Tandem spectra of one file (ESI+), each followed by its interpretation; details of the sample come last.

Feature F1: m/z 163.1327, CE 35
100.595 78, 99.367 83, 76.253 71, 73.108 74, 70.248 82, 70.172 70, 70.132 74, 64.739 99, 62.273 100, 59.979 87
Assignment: Tentative composition C8H19O3+. Much of the strong signal is not assigned to this ion. Retention 1260 s.

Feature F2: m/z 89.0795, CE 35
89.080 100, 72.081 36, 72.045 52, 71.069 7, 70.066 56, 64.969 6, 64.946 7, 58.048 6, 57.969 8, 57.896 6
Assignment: No confident formula. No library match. Retention 1145 s.

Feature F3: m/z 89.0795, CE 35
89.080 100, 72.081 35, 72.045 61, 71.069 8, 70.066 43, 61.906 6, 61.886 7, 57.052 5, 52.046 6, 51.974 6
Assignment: No confident formula. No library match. Retention 1178 s.

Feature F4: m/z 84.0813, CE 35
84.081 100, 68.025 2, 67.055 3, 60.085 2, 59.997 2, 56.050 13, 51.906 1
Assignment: Mass differences fit NH3 to 67.055, C2H4 to 56.050. By mass alone: 67.055 C5H7+. No confident formula. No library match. Retention 1061 s.

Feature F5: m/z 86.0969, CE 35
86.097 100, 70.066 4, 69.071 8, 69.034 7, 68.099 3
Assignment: Mass differences fit NH3 to 69.071. Tentative composition C5H12N+. Estimated probability 0.74. Retention 1184 s.
Structure candidates, most likely first: Piperidine, C1CCNCC1 as [M+H]+, p=0.08 | methyl-methylidene-propan-2-ylazanium, C=[N+](C)C(C)C as [M]+, p=0.08 | 2-methylbutan-1-imine, CCC(C)C=N as [M+H]+, p=0.03 | not listed, p=0.81

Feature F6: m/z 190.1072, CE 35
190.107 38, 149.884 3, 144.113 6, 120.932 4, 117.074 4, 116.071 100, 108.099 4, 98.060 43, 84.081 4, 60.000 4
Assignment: The ion is C8H16NO4+. Class: Carboxylic acids and derivatives. This scan alone may not settle the call. Estimated probability 0.98. Retention 1047 s.

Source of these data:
Source: Bacteroides fragilis
MS platform: Thermo Q-Exactive HF
Preparation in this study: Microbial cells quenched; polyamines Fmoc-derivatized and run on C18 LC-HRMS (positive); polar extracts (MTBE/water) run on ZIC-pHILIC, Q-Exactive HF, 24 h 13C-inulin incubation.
Strain: ATCC 25285
Material: microbial cells
Treatment: 13C-labelled inulin tracer
Method: HILIC-HRMS
Time: 24 h
Study: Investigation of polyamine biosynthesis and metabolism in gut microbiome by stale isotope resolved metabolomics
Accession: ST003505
